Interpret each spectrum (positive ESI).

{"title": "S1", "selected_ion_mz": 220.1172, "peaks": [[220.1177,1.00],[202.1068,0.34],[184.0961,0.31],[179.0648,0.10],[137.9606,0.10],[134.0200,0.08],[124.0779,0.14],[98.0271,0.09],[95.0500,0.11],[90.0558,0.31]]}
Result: Likely pantothenic acid, CC(C)(CO)C(O)C(=O)NCCC(=O)O (C9H17NO5, [M+H]+). This scan alone may not settle the call. tR 0.9 min.
Annotated peaks: 90.0558 = C3H8NO2+; 95.0500 = C6H7O+; 184.0961 = C9H14NO3+; 202.1068 = C9H16NO4+; 220.1177 = C9H18NO5+ (precursor)
Chance of each structure for C9H17NO5 [M+H]+: 0.79 pantothenic acid, CC(C)(CO)C(O)C(=O)NCCC(=O)O; 0.21 other

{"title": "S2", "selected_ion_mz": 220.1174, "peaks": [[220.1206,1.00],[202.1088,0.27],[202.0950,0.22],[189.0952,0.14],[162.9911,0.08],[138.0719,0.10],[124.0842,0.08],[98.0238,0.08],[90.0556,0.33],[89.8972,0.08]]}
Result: No formula scored well. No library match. tR 1.0 min.

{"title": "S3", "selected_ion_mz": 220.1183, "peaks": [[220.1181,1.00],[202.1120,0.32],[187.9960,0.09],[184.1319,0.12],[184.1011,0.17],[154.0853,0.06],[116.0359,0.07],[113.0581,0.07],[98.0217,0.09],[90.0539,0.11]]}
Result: C9H18NO5+; most likely C9H17NO5 as [M+H]+. No structure assigned. tR 1.0 min.

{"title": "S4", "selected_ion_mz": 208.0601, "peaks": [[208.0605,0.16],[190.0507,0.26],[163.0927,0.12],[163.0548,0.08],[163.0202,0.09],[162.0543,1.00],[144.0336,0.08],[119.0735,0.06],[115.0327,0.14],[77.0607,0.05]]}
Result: C10H10NO4+; most likely C10H9NO4 as [M+H]+. No structure assigned. This scan alone may not settle the call. tR 1.1 min.
Annotated peaks: 162.0543 = C9H8NO2+; 190.0507 = C10H8NO3+; 208.0605 = C10H10NO4+ (precursor)
Chance of each structure for C10H9NO4 [M+H]+: 0.07 2-(6-hydroxy-2-oxo-1,3-dihydroindol-3-yl)acetic acid, O=C(O)CC1C(=O)Nc2cc(O)ccc21; 0.06 2-(7-hydroxy-2-oxo-1,3-dihydroindol-3-yl)acetic acid, O=C(O)CC1C(=O)Nc2c(O)cccc21; 0.04 2-(5-hydroxy-2-oxo-1,3-dihydroindol-3-yl)acetic acid, O=C(O)CC1C(=O)Nc2ccc(O)cc21 (in silico); 0.83 other

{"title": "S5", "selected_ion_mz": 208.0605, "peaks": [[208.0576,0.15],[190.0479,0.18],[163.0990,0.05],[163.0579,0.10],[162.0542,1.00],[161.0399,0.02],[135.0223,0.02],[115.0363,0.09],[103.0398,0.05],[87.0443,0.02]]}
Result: C10H10NO4+; most likely C10H9NO4 as [M+H]+. No structure assigned. This scan alone may not settle the call. tR 1.1 min.
Annotated peaks: 103.0398 = C4H7O3+; 162.0542 = C9H8NO2+
Chance of each structure for C10H9NO4 [M+H]+: 0.11 2-(6-hydroxy-2-oxo-1,3-dihydroindol-3-yl)acetic acid, O=C(O)CC1C(=O)Nc2cc(O)ccc21; 0.05 2-(7-hydroxy-2-oxo-1,3-dihydroindol-3-yl)acetic acid, O=C(O)CC1C(=O)Nc2c(O)cccc21; 0.05 2-(5-hydroxy-2-oxo-1,3-dihydroindol-3-yl)acetic acid, O=C(O)CC1C(=O)Nc2ccc(O)cc21 (in silico); 0.79 other

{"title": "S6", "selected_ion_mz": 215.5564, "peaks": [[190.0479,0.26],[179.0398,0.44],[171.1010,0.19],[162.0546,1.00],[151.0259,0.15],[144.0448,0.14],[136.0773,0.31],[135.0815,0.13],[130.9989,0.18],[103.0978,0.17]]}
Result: No formula scored well. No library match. tR 1.2 min.

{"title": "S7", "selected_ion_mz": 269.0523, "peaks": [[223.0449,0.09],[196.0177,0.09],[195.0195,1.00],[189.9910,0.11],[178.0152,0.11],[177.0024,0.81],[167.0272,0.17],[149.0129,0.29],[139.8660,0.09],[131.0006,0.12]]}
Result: No formula scored well. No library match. tR 1.5 min.

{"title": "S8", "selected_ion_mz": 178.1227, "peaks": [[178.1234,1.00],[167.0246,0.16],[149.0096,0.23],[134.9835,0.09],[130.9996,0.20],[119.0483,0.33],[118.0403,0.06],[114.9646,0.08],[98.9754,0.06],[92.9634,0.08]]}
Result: Best ion formula, uncertain: C11H16NO+. tR 1.8 min.

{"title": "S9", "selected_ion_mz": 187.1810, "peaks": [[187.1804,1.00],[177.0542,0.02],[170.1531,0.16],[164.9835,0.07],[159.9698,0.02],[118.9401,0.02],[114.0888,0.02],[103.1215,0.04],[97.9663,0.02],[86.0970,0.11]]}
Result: Ion formula C10H23N2O+; adduct and structure open. This scan alone may not settle the call. tR 1.9 min.

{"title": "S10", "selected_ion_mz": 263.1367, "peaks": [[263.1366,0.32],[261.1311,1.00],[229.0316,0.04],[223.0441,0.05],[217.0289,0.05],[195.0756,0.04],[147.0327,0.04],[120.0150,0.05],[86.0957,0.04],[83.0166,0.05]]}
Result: Best ion formula, uncertain: C12H20N2NaO3+. This ion alone may not settle the call. tR 1.9 min.

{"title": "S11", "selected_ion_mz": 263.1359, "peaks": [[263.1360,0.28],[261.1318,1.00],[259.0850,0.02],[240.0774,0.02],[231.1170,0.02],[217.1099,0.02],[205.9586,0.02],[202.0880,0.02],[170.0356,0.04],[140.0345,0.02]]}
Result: Best ion formula, uncertain: C12H20N2NaO3+. This ion alone may not settle the call. tR 1.9 min.

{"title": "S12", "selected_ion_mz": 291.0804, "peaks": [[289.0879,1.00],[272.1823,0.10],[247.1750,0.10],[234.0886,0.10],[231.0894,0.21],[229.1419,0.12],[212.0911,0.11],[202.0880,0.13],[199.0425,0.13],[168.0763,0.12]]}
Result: By mass alone: 168.0763 C7H10N3O2+. No formula scored well. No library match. tR 1.9 min.

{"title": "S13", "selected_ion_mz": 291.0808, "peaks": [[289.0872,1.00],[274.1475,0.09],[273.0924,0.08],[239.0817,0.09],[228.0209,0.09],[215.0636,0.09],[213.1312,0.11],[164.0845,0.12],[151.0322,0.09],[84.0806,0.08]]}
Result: By mass alone: 84.0806 C5H10N+. No formula scored well. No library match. tR 2.0 min.

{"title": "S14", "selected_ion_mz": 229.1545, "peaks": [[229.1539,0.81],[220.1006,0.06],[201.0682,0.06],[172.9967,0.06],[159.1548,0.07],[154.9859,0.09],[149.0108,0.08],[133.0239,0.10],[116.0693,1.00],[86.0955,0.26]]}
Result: C11H21N2O3+; most likely C11H20N2O3 as [M+H]+. No structure assigned. tR 2.0 min.

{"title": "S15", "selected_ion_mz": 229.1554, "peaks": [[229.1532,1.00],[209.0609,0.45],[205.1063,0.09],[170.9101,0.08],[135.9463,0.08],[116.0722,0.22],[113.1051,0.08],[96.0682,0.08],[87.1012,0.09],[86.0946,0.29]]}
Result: Best ion formula, uncertain: C11H21N2O3+. This scan alone may not settle the call. tR 2.0 min.

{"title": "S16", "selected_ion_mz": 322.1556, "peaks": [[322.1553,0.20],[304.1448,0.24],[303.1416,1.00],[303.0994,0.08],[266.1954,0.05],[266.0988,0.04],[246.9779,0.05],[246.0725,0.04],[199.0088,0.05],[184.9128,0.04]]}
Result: Best ion formula, uncertain: C19H20N3O2+. This scan alone may not settle the call. tR 2.1 min.

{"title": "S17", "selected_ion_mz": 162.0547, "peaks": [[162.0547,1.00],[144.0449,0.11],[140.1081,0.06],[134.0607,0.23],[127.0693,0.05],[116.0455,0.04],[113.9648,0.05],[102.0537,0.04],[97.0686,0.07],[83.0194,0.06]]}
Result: Ion formula C9H8NO2+; adduct and structure open. May be an in-source fragment. tR 2.1 min.

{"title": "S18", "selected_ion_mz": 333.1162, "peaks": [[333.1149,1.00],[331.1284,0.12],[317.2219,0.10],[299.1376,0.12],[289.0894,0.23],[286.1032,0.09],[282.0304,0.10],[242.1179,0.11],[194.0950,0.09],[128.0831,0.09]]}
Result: No formula scored well. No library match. tR 2.2 min.

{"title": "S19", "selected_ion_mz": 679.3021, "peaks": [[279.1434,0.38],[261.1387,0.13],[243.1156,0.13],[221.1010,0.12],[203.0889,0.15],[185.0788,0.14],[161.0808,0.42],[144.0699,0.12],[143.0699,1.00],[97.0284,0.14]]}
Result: C27H51O19+; most likely C27H50O19 as [M+H]+. No structure assigned. This scan alone may not settle the call. tR 2.2 min.
Annotated peaks: 97.0284 = C5H5O2+; 143.0699 = C7H11O3+; 161.0808 = C7H13O4+; 221.1010 = C9H17O6+; 279.1434 = C12H23O7+

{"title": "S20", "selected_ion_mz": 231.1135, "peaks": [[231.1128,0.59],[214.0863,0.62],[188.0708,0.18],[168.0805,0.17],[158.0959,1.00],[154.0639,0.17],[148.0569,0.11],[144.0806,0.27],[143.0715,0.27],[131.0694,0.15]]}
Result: Likely Tetrahydroharman-3-carboxylic acid, CC1NC(C(=O)O)Cc2c1[nH]c1ccccc21 (C13H14N2O2, [M+H]+). Likely class: Harmala alkaloids. tR 2.2 min.
Annotated peaks: 144.0806 = C10H10N+; 158.0959 = C11H12N+; 168.0805 = C12H10N+; 188.0708 = C11H10NO2+; 214.0863 = C13H12NO2+; 231.1128 = C13H15N2O2+ (precursor)
Chance of each structure for C13H14N2O2 [M+H]+: 0.78 Tetrahydroharman-3-carboxylic acid, CC1NC(C(=O)O)Cc2c1[nH]c1ccccc21; 0.22 other

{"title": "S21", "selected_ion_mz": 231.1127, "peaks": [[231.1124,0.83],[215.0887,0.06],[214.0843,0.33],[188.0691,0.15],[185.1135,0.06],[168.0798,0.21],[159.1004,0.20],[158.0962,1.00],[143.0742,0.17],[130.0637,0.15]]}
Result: Likely Tetrahydroharman-3-carboxylic acid, CC1NC(C(=O)O)Cc2c1[nH]c1ccccc21 (C13H14N2O2, [M+H]+). Likely class: Harmala alkaloids. This scan alone may not settle the call. tR 2.2 min.
Annotated peaks: 158.0962 = C11H12N+; 168.0798 = C12H10N+; 231.1124 = C13H15N2O2+ (precursor)
Chance of each structure for C13H14N2O2 [M+H]+: 0.77 Tetrahydroharman-3-carboxylic acid, CC1NC(C(=O)O)Cc2c1[nH]c1ccccc21; 0.23 other

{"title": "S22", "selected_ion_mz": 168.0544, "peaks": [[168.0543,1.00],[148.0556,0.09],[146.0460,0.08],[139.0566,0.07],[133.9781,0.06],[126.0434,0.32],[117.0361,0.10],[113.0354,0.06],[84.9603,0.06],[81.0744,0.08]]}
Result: Losses from the precursor: C2H2O to 126.0434. No formula scored well. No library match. tR 2.2 min.

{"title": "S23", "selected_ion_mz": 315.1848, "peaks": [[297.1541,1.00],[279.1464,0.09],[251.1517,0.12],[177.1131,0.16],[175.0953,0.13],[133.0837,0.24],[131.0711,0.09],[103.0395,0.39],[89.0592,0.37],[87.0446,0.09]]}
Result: Reads as magnesium adduct ion (MgC15H31O3S+). tR 2.2 min.

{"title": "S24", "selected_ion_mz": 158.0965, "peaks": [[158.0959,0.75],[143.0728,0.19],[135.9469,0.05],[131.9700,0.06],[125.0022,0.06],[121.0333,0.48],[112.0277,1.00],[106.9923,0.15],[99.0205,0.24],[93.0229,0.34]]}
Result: Best ion formula, uncertain: C11H12N+. This scan alone may not settle the call. Much of the strong signal is not assigned to this ion. tR 2.2 min.

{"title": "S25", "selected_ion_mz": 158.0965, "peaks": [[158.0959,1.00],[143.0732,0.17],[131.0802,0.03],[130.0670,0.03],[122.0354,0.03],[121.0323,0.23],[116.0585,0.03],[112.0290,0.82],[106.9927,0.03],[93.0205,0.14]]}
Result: Best ion formula, uncertain: C11H12N+. May be an in-source fragment. Much of the strong signal is not assigned to this ion. tR 2.3 min.

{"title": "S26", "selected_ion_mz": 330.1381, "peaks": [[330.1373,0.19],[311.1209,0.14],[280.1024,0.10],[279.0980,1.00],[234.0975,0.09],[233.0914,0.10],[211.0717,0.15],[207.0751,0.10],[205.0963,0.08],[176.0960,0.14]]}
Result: Reads as calcium adduct ion (CaC9H28N3O5S+). tR 2.3 min.

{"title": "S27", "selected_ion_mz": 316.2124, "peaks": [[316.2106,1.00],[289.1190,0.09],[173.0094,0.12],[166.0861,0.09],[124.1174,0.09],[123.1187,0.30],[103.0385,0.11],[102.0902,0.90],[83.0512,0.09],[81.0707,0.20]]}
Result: Ion formula C16H30NO5+; adduct and structure open. This scan alone may not settle the call. tR 2.4 min.

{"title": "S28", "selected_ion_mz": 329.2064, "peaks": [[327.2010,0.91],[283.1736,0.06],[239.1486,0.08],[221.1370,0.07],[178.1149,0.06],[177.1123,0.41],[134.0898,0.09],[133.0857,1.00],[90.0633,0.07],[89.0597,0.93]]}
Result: By mass alone: 133.0857 C6H13O3+, 89.0597 C4H9O2+. Often a marker: 133.0857 (polyethylene glycol unit), 89.0597 (polyethylene glycol unit); isomers are possible. No formula scored well. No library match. tR 2.4 min.

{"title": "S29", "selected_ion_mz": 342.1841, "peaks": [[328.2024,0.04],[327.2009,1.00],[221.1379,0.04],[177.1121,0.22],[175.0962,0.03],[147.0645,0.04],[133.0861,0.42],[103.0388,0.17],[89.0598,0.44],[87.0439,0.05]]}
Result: Reads as magnesium adduct ion (MgC18H28N3S+). tR 2.4 min.

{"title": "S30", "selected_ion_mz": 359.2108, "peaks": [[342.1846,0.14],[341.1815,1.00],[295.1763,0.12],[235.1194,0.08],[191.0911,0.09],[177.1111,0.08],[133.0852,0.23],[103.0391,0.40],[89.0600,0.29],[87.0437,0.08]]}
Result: Reads as magnesium adduct ion (MgC17H35O4S+). tR 2.4 min.

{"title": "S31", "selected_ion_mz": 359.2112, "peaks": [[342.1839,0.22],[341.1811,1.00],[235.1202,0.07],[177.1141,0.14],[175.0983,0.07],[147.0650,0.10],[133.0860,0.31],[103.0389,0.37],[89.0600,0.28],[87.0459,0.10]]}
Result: Reads as magnesium adduct ion (MgC17H35O4S+). tR 2.4 min.

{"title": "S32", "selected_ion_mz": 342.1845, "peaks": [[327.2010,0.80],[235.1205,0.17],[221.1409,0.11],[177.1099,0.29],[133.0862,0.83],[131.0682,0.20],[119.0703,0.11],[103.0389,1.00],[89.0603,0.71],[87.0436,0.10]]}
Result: Reads as magnesium adduct ion (MgC18H28N3S+). tR 2.4 min.

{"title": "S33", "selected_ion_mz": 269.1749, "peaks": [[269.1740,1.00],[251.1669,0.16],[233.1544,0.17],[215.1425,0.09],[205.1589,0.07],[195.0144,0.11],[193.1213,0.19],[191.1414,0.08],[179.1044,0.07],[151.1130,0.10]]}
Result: Ion formula C15H25O4+; adduct and structure open. This scan alone may not settle the call. tR 2.5 min.

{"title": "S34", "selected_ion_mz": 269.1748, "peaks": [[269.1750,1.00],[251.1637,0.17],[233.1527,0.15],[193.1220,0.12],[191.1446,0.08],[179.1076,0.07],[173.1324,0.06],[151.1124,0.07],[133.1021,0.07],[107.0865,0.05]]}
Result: C15H25O4+; most likely C15H24O4 as [M+H]+. No structure assigned. This scan alone may not settle the call. tR 2.5 min.
Annotated peaks: 133.1021 = C10H13+; 151.1124 = C10H15O+; 173.1324 = C13H17+; 193.1220 = C12H17O2+; 233.1527 = C15H21O2+; 251.1637 = C15H23O3+; 269.1750 = C15H25O4+ (precursor)

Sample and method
Organism: Homo sapiens
Instrument: maXis
Study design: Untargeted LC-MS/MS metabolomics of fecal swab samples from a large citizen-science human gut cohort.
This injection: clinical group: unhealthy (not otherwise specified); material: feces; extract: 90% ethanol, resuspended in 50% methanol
Data set: AmericanGut3K dataset
Keywords: Fecal
